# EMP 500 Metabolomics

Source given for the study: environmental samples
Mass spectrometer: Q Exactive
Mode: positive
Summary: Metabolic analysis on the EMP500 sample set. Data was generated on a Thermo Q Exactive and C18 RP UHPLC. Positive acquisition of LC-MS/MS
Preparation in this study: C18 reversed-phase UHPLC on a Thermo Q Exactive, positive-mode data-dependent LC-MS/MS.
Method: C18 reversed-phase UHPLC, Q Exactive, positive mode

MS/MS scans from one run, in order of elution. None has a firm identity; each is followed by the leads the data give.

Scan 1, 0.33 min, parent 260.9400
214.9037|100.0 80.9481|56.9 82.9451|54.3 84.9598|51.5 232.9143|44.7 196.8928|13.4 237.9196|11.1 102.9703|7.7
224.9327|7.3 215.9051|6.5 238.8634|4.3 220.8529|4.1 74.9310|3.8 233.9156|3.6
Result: Reads as inorganic or metal-containing ion. Confidence 0.80.

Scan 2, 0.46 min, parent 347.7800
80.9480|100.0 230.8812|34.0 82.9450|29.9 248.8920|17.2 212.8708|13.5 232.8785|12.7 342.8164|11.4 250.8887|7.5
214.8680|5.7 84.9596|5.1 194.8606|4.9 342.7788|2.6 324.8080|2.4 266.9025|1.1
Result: Reads as inorganic or metal-containing ion. Confidence 0.80.

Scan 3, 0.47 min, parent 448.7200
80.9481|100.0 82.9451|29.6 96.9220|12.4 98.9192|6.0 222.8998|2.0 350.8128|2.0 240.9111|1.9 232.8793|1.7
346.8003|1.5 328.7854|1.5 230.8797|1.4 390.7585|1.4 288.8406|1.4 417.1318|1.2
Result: Reads as inorganic or metal-containing ion. Confidence 0.65.

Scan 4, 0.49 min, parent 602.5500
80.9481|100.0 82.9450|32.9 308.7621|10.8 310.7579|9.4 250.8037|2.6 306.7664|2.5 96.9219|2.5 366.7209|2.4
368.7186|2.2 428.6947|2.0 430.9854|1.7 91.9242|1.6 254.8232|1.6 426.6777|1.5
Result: Reads as inorganic or metal-containing ion. Confidence 0.65.

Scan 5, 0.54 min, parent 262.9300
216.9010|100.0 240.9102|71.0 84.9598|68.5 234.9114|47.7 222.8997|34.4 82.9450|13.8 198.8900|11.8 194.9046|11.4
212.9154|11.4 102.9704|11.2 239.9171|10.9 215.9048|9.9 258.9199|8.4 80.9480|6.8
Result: Reads as inorganic or metal-containing ion. Confidence 0.80.

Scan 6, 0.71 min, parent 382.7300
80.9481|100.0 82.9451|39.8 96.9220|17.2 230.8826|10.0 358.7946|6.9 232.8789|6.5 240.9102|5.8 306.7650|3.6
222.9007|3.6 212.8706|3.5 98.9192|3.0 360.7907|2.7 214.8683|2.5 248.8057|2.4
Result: Reads as inorganic or metal-containing ion. Confidence 0.65.

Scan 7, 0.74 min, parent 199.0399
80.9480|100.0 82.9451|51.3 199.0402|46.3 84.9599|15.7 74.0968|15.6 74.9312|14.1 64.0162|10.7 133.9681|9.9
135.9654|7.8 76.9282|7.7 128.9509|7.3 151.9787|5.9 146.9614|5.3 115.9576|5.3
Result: Ion formula C7H12NaO3S+; adduct and structure open. Another ion of the same compound would help confirm this. Much of the strong signal is not assigned to this ion.

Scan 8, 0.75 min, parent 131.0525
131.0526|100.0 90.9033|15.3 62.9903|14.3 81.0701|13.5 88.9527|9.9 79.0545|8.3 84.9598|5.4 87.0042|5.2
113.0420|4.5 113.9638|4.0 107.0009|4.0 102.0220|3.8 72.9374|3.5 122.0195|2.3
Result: C6H11OS+; most likely C6H10OS as [M+H]+. No structure assigned.
